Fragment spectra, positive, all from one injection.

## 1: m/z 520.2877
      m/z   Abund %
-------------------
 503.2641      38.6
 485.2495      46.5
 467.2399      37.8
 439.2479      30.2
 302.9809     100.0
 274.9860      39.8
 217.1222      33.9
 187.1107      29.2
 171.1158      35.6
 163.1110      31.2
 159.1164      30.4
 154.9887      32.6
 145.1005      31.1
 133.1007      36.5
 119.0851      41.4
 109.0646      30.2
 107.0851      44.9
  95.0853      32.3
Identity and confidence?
By mass alone: 171.1158 C13H15+, 163.1110 C11H15O+, 159.1164 C12H15+, 145.1005 C11H13+, 133.1007 C10H13+, 119.0851 C9H11+, 109.0646 C7H9O+, 107.0851 C8H11+, 95.0853 C7H11+. RT = 531 s

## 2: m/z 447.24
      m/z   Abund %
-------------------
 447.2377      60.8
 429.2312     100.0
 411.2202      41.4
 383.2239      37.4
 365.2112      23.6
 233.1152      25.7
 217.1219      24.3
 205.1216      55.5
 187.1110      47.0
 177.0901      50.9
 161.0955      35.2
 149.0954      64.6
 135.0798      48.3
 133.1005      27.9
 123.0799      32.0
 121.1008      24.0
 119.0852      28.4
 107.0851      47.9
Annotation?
By mass alone: 149.0954 C10H13O+, 135.0798 C9H11O+, 133.1005 C10H13+, 123.0799 C8H11O+, 121.1008 C9H13+, 119.0852 C9H11+, 107.0851 C8H11+. RT = 413 s

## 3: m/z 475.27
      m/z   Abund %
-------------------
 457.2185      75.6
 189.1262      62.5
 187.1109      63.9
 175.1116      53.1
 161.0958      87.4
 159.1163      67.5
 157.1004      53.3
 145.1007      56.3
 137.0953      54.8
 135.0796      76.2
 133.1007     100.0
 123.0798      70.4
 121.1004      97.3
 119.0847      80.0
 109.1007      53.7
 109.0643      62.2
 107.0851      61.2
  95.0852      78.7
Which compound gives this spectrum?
By mass alone: 159.1163 C12H15+, 157.1004 C12H13+, 145.1007 C11H13+, 137.0953 C9H13O+, 133.1007 C10H13+, 123.0798 C8H11O+, 121.1004 C9H13+, 119.0847 C9H11+, 109.1007 C8H13+, 109.0643 C7H9O+, 107.0851 C8H11+, 95.0852 C7H11+. RT = 520 s

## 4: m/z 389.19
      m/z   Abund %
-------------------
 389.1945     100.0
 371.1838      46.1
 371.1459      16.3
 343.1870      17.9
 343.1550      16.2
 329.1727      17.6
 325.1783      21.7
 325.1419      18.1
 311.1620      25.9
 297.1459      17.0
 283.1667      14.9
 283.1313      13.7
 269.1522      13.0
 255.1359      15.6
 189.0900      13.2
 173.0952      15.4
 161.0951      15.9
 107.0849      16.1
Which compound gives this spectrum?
By mass alone: 107.0849 C8H11+. RT = 407 s

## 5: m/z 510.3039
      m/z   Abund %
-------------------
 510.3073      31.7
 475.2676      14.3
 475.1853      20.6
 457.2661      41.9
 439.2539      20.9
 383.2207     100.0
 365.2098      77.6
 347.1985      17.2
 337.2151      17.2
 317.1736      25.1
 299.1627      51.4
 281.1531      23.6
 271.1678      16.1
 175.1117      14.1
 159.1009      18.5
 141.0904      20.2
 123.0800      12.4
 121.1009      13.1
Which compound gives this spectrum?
By mass alone: 159.1009 C8H15O3+, 141.0904 C8H13O2+, 123.0800 C8H11O+, 121.1009 C9H13+. RT = 413 s

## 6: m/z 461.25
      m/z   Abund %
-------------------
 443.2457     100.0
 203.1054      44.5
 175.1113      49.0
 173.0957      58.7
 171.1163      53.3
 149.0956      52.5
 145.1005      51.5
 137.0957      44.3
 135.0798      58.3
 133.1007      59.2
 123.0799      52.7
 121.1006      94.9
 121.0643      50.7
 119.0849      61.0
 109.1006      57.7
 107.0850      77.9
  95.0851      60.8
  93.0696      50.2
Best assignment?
By mass alone: 171.1163 C13H15+, 149.0956 C10H13O+, 145.1005 C11H13+, 137.0957 C9H13O+, 135.0798 C9H11O+, 133.1007 C10H13+, 123.0799 C8H11O+, 121.1006 C9H13+, 121.0643 C8H9O+, 119.0849 C9H11+, 109.1006 C8H13+, 107.0850 C8H11+, 95.0851 C7H11+, 93.0696 C7H9+. RT = 502 s

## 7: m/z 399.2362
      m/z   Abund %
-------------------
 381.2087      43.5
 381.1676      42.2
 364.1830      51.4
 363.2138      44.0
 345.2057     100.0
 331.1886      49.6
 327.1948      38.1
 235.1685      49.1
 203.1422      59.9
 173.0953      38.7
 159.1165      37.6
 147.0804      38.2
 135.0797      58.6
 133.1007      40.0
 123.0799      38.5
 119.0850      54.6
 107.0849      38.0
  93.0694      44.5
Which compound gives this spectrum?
By mass alone: 159.1165 C12H15+, 135.0797 C9H11O+, 133.1007 C10H13+, 123.0799 C8H11O+, 119.0850 C9H11+, 107.0849 C8H11+, 93.0694 C7H9+. RT = 428 s

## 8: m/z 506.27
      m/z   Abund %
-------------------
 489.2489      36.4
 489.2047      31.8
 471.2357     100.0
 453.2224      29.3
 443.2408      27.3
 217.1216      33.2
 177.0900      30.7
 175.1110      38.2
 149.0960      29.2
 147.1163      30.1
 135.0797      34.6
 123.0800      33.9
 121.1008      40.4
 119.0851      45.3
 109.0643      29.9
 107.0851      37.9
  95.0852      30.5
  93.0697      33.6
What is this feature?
By mass alone: 149.0960 C10H13O+, 147.1163 C11H15+, 135.0797 C9H11O+, 123.0800 C8H11O+, 121.1008 C9H13+, 119.0851 C9H11+, 109.0643 C7H9O+, 107.0851 C8H11+, 95.0852 C7H11+, 93.0697 C7H9+. RT = 478 s

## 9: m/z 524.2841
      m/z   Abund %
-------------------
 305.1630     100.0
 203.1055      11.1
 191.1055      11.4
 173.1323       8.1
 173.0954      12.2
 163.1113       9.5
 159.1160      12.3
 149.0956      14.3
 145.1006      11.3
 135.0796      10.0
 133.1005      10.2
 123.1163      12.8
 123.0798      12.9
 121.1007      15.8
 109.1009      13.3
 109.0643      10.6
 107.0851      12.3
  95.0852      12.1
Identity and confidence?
By mass alone: 173.1323 C13H17+, 163.1113 C11H15O+, 159.1160 C12H15+, 149.0956 C10H13O+, 145.1006 C11H13+, 133.1005 C10H13+, 123.1163 C9H15+, 123.0798 C8H11O+, 121.1007 C9H13+, 109.1009 C8H13+, 109.0643 C7H9O+, 107.0851 C8H11+, 95.0852 C7H11+. RT = 533 s

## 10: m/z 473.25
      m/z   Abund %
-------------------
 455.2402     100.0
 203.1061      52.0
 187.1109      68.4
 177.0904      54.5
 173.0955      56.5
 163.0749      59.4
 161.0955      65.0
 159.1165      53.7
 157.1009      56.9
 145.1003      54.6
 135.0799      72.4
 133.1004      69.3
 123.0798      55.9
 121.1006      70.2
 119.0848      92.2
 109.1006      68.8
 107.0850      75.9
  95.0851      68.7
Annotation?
By mass alone: 159.1165 C12H15+, 157.1009 C12H13+, 145.1003 C11H13+, 135.0799 C9H11O+, 133.1004 C10H13+, 123.0798 C8H11O+, 121.1006 C9H13+, 119.0848 C9H11+, 109.1006 C8H13+, 107.0850 C8H11+, 95.0851 C7H11+. RT = 522 s

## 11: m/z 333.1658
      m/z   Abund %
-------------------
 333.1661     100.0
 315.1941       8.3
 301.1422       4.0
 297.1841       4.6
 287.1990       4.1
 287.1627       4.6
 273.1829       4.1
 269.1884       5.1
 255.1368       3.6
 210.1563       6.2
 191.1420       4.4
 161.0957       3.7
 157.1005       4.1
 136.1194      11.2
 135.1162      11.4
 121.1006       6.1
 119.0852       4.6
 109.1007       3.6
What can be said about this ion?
By mass alone: 157.1005 C12H13+, 135.1162 C10H15+, 121.1006 C9H13+, 119.0852 C9H11+, 109.1007 C8H13+. RT = 554 s

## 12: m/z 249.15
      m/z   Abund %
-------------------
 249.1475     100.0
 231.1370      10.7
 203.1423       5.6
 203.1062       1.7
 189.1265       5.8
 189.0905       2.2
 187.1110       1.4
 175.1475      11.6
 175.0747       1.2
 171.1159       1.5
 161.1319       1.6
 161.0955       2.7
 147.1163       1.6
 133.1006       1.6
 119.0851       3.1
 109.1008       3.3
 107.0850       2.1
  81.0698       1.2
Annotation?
By mass alone: 119.0851 C9H11+, 109.1008 C8H13+, 107.0850 C8H11+, 81.0698 C6H9+. RT = 489 s

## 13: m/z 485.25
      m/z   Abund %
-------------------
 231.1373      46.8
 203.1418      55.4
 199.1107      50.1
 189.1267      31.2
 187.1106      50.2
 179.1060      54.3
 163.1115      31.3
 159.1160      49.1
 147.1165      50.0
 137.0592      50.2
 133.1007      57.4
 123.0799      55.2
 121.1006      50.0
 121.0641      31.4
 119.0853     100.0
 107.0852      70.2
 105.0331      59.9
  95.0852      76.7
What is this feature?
By mass alone: 163.1115 C11H15O+, 159.1160 C12H15+, 147.1165 C11H15+, 133.1007 C10H13+, 123.0799 C8H11O+, 121.1006 C9H13+, 121.0641 C8H9O+, 119.0853 C9H11+, 107.0852 C8H11+, 95.0852 C7H11+. RT = 551 s

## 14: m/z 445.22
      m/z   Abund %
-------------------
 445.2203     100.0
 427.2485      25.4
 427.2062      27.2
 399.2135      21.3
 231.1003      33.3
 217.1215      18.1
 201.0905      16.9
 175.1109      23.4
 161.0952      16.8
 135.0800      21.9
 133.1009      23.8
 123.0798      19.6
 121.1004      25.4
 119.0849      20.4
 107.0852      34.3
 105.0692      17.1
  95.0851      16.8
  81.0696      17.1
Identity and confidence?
By mass alone: 135.0800 C9H11O+, 133.1009 C10H13+, 123.0798 C8H11O+, 121.1004 C9H13+, 119.0849 C9H11+, 107.0852 C8H11+, 105.0692 C8H9+, 95.0851 C7H11+, 81.0696 C6H9+. RT = 516 s

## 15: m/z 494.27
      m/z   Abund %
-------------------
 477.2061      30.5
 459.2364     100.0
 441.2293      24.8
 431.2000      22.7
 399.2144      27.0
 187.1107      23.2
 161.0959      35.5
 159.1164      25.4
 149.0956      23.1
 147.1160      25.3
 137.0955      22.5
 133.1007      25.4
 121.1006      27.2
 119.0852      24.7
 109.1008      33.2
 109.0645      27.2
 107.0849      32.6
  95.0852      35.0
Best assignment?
By mass alone: 159.1164 C12H15+, 149.0956 C10H13O+, 147.1160 C11H15+, 137.0955 C9H13O+, 133.1007 C10H13+, 121.1006 C9H13+, 119.0852 C9H11+, 109.1008 C8H13+, 109.0645 C7H9O+, 107.0849 C8H11+, 95.0852 C7H11+. RT = 495 s

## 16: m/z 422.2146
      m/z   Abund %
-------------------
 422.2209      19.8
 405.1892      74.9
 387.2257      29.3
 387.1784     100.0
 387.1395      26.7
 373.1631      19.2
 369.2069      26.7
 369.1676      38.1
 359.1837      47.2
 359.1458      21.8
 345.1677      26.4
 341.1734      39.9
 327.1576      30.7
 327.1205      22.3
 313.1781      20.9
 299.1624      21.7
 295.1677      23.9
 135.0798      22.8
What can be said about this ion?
By mass alone: 135.0798 C9H11O+. RT = 423 s

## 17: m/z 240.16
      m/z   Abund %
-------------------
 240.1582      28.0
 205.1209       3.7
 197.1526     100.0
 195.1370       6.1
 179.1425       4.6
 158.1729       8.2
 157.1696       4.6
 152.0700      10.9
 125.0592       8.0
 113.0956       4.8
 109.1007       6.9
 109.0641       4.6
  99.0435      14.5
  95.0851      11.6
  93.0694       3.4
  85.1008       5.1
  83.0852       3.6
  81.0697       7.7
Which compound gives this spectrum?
By mass alone: 152.0700 C8H10NO2+, 125.0592 C7H9O2+, 109.1007 C8H13+, 99.0435 C5H7O2+, 95.0851 C7H11+, 85.1008 C6H13+, 81.0697 C6H9+. RT = 493 s

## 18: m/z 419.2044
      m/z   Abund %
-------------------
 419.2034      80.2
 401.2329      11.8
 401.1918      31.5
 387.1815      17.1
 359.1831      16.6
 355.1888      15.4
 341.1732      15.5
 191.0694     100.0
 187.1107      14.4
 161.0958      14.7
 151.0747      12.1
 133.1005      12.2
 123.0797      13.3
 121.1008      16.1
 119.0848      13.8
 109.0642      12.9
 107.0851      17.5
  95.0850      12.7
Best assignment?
By mass alone: 133.1005 C10H13+, 121.1008 C9H13+, 119.0848 C9H11+, 109.0642 C7H9O+, 107.0851 C8H11+, 95.0850 C7H11+. RT = 446 s

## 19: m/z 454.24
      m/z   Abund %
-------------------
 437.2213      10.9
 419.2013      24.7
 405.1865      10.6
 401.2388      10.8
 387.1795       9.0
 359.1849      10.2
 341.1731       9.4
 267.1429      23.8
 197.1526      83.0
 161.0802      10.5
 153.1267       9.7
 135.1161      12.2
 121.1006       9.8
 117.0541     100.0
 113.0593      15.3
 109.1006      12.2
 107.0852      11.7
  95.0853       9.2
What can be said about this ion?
By mass alone: 153.1267 C10H17O+, 135.1161 C10H15+, 121.1006 C9H13+, 117.0541 C5H9O3+, 113.0593 C6H9O2+, 109.1006 C8H13+, 107.0852 C8H11+, 95.0853 C7H11+. RT = 498 s

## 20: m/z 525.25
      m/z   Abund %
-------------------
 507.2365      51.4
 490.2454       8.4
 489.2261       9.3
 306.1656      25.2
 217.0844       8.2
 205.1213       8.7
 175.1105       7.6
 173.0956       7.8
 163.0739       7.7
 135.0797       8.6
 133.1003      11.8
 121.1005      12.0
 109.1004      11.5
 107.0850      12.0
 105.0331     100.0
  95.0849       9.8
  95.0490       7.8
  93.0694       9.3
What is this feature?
By mass alone: 135.0797 C9H11O+, 133.1003 C10H13+, 121.1005 C9H13+, 109.1004 C8H13+, 107.0850 C8H11+, 95.0849 C7H11+, 95.0490 C6H7O+, 93.0694 C7H9+. RT = 544 s

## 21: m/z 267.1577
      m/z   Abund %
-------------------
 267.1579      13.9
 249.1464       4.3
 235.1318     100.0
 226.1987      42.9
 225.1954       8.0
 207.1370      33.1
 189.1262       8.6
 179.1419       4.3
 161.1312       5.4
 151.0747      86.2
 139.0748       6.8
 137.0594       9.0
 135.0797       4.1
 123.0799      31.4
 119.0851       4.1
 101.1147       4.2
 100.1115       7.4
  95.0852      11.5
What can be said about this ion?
By mass alone: 161.1312 C12H17+, 123.0799 C8H11O+, 100.1115 C6H14N+, 95.0852 C7H11+. RT = 508 s

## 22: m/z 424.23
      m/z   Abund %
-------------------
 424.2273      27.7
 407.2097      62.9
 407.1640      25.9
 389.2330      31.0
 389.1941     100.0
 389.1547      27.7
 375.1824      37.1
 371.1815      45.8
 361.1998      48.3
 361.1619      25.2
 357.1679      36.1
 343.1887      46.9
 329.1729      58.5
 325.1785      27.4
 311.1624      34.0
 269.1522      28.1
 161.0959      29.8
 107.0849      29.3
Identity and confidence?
By mass alone: 107.0849 C8H11+. RT = 478 s

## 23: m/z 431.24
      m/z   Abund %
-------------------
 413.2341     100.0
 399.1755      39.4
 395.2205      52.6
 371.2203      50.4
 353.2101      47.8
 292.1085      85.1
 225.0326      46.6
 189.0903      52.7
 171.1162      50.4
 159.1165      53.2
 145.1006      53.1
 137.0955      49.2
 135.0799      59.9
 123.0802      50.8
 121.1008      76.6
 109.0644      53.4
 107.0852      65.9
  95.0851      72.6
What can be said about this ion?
By mass alone: 171.1162 C13H15+, 159.1165 C12H15+, 145.1006 C11H13+, 137.0955 C9H13O+, 135.0799 C9H11O+, 123.0802 C8H11O+, 121.1008 C9H13+, 109.0644 C7H9O+, 107.0852 C8H11+, 95.0851 C7H11+. RT = 542 s

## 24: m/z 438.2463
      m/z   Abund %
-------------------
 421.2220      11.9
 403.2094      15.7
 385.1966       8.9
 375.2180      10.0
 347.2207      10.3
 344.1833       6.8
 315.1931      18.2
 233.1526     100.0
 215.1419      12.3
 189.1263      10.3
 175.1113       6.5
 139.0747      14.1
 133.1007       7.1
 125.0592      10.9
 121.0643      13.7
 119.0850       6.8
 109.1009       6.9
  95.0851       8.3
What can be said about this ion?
By mass alone: 133.1007 C10H13+, 125.0592 C7H9O2+, 121.0643 C8H9O+, 119.0850 C9H11+, 109.1009 C8H13+, 95.0851 C7H11+. RT = 523 s

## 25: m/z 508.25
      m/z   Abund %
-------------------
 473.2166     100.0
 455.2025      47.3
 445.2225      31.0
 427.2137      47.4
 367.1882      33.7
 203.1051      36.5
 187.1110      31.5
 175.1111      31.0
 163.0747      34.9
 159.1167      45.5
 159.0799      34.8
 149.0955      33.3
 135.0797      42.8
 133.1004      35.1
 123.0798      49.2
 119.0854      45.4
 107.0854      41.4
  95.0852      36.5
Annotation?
By mass alone: 159.1167 C12H15+, 149.0955 C10H13O+, 135.0797 C9H11O+, 133.1004 C10H13+, 123.0798 C8H11O+, 119.0854 C9H11+, 107.0854 C8H11+, 95.0852 C7H11+. RT = 418 s

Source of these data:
Source given for the study: environmental samples
Acquired on: Q Exactive
Study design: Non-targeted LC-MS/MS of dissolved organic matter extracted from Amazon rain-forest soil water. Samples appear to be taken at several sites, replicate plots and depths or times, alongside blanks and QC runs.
Extract: solid phase extraction (PPL), methanol
Method: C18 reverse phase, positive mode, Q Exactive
Material: soil dissolved organic matter
Setting: Amazon rain-forest soil
Project: Soil DOM
